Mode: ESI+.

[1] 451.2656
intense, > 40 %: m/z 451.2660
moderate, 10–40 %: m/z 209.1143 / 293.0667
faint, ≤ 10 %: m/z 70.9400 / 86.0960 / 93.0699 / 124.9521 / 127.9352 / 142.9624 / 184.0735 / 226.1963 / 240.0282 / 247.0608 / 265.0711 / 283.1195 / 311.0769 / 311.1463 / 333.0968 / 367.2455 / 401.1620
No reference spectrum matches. No formula scored well. By mass alone: 93.0699 C7H9+, 86.0960 C5H12N+. RT = 5.1 min

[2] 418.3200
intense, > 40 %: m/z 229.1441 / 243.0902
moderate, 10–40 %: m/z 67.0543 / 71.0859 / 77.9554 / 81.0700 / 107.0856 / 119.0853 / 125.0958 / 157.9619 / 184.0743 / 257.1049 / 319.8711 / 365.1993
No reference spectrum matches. No formula scored well. By mass alone: 125.0958 C8H13O+, 119.0853 C9H11+, 107.0856 C8H11+, 81.0700 C6H9+, 71.0859 C5H11+, 67.0543 C5H7+. RT = 5.2 min

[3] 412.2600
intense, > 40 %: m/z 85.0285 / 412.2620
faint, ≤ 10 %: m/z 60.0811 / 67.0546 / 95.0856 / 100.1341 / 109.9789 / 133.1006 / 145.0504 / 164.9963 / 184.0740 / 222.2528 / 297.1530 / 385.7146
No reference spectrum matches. No formula scored well. By mass alone: 145.0504 C7H5N4+, 133.1006 C10H13+, 95.0856 C7H11+, 85.0285 C4H5O2+, 67.0546 C5H7+, 60.0811 C3H10N+. Possible markers: 85.0285 (the acylcarnitine marker). RT = 5.3 min

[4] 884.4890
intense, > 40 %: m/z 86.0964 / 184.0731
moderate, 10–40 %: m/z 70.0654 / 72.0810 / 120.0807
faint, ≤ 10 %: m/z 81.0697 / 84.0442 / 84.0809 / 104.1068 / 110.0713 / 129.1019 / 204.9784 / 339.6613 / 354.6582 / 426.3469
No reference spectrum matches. No formula scored well. By mass alone: 129.1019 C6H13N2O+, 120.0807 C8H10N+, 110.0713 C5H8N3+, 104.1068 C5H14NO+, 86.0964 C5H12N+, 84.0809 C5H10N+, 84.0442 C4H6NO+, 72.0810 C4H10N+, 70.0654 C4H8N+. Possible markers: 120.0807 (phenylalanine immonium), 70.0654 (proline immonium). RT = 5.4 min

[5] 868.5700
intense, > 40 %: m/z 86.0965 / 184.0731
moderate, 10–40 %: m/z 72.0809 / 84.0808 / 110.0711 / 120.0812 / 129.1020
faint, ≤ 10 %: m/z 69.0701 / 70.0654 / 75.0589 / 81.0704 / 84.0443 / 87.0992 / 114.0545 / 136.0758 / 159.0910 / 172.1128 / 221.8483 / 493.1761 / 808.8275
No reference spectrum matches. No formula scored well. By mass alone: 129.1020 C6H13N2O+, 120.0812 C8H10N+, 110.0711 C5H8N3+, 86.0965 C5H12N+, 84.0808 C5H10N+, 84.0443 C4H6NO+, 72.0809 C4H10N+, 70.0654 C4H8N+. Possible markers: 120.0812 (phenylalanine immonium), 110.0711 (histidine immonium), 84.0808 (lysine or pipecolate immonium). RT = 5.5 min

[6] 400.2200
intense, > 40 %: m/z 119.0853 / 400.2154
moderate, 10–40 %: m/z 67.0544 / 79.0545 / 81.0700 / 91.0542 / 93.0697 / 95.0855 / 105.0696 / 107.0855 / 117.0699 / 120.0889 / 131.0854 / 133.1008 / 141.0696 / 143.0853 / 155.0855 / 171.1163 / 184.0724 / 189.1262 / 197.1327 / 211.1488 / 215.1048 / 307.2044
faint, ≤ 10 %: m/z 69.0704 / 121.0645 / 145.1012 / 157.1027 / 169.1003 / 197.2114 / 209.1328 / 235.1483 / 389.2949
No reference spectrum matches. Tentative formulas, best first: C20H31N3NaO4+ (100% of fragment height). By mass alone: 171.1163 C13H15+, 155.0855 C12H11+, 145.1012 C11H13+, 143.0853 C11H11+, 141.0696 C11H9+, 133.1008 C10H13+, 131.0854 C10H11+, 121.0645 C8H9O+, 119.0853 C9H11+, 117.0699 C9H9+, 107.0855 C8H11+, 105.0696 C8H9+, 95.0855 C7H11+, 93.0697 C7H9+, 91.0542 C7H7+, 81.0700 C6H9+, 79.0545 C6H7+, 69.0704 C5H9+, 67.0544 C5H7+. Possible markers: 91.0542 (benzyl or tropylium). RT = 5.6 min

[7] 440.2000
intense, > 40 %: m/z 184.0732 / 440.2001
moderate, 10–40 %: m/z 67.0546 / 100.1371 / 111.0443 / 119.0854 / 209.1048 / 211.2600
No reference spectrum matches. No formula scored well. By mass alone: 119.0854 C9H11+, 111.0443 C6H7O2+, 67.0546 C5H7+. RT = 5.6 min

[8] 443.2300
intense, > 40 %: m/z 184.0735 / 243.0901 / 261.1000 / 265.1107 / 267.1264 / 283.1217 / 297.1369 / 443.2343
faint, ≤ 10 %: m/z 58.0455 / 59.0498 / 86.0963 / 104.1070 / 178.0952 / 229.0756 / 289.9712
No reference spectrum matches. No formula scored well. By mass alone: 104.1070 C5H14NO+, 86.0963 C5H12N+. RT = 5.8 min

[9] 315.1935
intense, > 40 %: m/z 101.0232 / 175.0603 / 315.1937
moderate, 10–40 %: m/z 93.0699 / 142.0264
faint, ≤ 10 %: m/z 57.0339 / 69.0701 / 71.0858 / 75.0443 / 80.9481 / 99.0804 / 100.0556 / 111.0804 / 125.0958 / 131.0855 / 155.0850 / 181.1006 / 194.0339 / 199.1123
Ion formula probably C20H27O3+. This scan alone may not settle the call. Some main peaks are unassigned, so the spectrum may be mixed. RT = 5.8 min

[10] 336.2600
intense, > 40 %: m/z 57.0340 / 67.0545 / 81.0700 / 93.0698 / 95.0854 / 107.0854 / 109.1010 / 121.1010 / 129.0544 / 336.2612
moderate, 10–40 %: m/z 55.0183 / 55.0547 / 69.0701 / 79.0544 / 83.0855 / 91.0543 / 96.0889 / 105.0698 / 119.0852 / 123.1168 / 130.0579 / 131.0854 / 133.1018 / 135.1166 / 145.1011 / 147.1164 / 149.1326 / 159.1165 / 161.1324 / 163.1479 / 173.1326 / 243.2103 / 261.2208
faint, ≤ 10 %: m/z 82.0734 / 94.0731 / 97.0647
Tentatively the lipid MG 18:3 (C21H36O4, [M+H-H2O]+). The selected precursor is its M+1 isotope peak. (p = 0.54). RT = 5.8 min

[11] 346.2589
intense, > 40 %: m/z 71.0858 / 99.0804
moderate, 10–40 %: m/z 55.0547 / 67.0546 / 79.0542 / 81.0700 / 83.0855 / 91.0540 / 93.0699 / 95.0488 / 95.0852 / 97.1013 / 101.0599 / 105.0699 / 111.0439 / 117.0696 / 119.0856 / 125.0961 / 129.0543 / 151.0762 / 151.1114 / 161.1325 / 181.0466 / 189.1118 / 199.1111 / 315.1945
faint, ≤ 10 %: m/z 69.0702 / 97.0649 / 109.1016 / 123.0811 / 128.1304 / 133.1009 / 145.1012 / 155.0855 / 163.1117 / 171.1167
Ion formula probably C18H36NO5+. This scan alone may not settle the call. (p = 0.87). RT = 5.9 min.
Peak formulas, by exact mass: 55.0547 C4H7+; 67.0546 C5H7+; 69.0702 C5H9+; 71.0858 C5H11+; 79.0542 C6H7+; 81.0700 C6H9+; 83.0855 C6H11+; 91.0540 C7H7+; 93.0699 C7H9+; 95.0488 C6H7O+; 95.0852 C7H11+; 97.0649 C6H9O+; 97.1013 C7H13+; 99.0804 C6H11O+; 101.0599 C5H9O2+; 105.0699 C8H9+; 109.1016 C8H13+; 111.0439 C6H7O2+; 117.0696 C9H9+; 119.0856 C9H11+; 123.0811 C8H11O+; 125.0961 C8H13O+; 129.0543 C6H9O3+; 133.1009 C10H13+; 145.1012 C11H13+; 151.0762 C9H11O2+; 151.1114 C10H15O+; 155.0855 C12H11+; 161.1325 C12H17+; 163.1117 C11H15O+; 171.1167 C13H15+; 189.1118 C9H17O4+

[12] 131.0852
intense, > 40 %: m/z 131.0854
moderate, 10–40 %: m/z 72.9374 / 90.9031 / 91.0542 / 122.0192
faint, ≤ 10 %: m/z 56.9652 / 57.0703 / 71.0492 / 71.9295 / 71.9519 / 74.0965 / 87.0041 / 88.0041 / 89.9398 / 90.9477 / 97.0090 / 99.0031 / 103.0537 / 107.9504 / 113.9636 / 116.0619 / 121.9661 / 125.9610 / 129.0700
Ion formula probably C10H11+. RT = 5.9 min

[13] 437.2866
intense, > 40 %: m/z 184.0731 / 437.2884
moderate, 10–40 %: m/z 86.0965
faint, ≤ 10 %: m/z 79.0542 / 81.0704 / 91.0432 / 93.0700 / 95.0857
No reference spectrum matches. No formula scored well. By mass alone: 95.0857 C7H11+, 93.0700 C7H9+, 86.0965 C5H12N+, 81.0704 C6H9+, 79.0542 C6H7+. RT = 6.0 min

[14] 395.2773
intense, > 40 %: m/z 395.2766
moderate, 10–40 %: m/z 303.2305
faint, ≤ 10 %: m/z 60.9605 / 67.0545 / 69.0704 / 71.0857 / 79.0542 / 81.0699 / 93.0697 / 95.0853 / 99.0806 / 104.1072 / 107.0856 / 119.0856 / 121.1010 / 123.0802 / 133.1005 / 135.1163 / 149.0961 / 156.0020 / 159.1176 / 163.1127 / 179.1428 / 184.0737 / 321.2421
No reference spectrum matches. Tentative formulas, best first: C23H39O5+ (88% of fragment height). By mass alone: 149.0961 C10H13O+, 135.1163 C10H15+, 133.1005 C10H13+, 123.0802 C8H11O+, 121.1010 C9H13+, 119.0856 C9H11+, 107.0856 C8H11+, 104.1072 C5H14NO+, 99.0806 C6H11O+, 95.0853 C7H11+, 93.0697 C7H9+, 81.0699 C6H9+, 79.0542 C6H7+, 71.0857 C5H11+, 69.0704 C5H9+, 67.0545 C5H7+. RT = 6.0 min

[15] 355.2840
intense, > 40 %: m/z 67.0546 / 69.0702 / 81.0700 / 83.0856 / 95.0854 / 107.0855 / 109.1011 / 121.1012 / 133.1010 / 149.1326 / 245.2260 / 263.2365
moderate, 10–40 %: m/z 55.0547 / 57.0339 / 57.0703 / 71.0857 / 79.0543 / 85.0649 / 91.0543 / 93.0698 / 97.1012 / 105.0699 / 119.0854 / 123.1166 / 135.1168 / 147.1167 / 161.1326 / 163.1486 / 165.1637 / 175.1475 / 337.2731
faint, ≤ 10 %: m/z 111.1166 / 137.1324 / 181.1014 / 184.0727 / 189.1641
C21H39O4+; most likely C21H38O4 as [M+H]+. No structure assigned. (p = 0.96). RT = 6.2 min.
Peak formulas, by exact mass: 55.0547 C4H7+; 57.0339 C3H5O+; 57.0703 C4H9+; 67.0546 C5H7+; 69.0702 C5H9+; 71.0857 C5H11+; 79.0543 C6H7+; 81.0700 C6H9+; 83.0856 C6H11+; 85.0649 C5H9O+; 91.0543 C7H7+; 93.0698 C7H9+; 95.0854 C7H11+; 97.1012 C7H13+; 105.0699 C8H9+; 107.0855 C8H11+; 109.1011 C8H13+; 111.1166 C8H15+; 119.0854 C9H11+; 121.1012 C9H13+; 123.1166 C9H15+; 133.1010 C10H13+; 135.1168 C10H15+; 137.1324 C10H17+; 147.1167 C11H15+; 149.1326 C11H17+; 161.1326 C12H17+; 163.1486 C12H19+; 165.1637 C12H21+; 175.1475 C13H19+; 189.1641 C14H21+; 245.2260 C18H29+; 263.2365 C18H31O+ loss of C3H8O3; 337.2731 C21H37O3+ loss of H2O

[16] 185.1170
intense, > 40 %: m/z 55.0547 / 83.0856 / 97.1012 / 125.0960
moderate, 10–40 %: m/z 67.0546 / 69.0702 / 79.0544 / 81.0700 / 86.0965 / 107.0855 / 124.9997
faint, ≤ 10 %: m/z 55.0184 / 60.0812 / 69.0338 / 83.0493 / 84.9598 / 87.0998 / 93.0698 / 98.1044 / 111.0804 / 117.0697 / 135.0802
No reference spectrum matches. No formula scored well. Losses from the precursor: C2H4O2 to 125.0960. By mass alone: 125.0960 C8H13O+, 107.0855 C8H11+, 97.1012 C7H13+, 93.0698 C7H9+, 83.0856 C6H11+, 81.0700 C6H9+, 79.0544 C6H7+, 69.0702 C5H9+, 69.0338 C4H5O+, 67.0546 C5H7+, 55.0547 C4H7+, 55.0184 C3H3O+. RT = 6.3 min

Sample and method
Sample origin: Mus musculus
Mass spectrometer: Q Exactive
Preparation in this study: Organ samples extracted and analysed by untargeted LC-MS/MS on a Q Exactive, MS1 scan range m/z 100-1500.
Material: heart
Sex: female
Data set: ABX 3D Mouse Plates 22-28
